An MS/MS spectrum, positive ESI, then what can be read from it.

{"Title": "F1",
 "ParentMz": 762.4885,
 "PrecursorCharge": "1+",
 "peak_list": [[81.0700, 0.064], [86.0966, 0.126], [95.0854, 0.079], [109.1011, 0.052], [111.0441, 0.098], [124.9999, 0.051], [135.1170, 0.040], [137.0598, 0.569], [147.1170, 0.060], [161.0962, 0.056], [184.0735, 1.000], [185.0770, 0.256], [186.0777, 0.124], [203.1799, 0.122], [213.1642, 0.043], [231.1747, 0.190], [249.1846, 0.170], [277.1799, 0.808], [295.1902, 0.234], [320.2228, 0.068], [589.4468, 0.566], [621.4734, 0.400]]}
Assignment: Small ions: 147.1170 C11H15+, 111.0441 C6H7O2+, 109.1011 C8H13+, 95.0854 C7H11+, 86.0966 C5H12N+, 81.0700 C6H9+. No confident formula. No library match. Eluted at 5.2 min.

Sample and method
Organism: Cucumis melo
MS platform: q-exactive
Material: leaf
Treatment: untreated seeds (control)
Time: 45 days plant
Dataset: Bacterized plants 2 - control and 3610
Tags: Bacillus, melon
Repository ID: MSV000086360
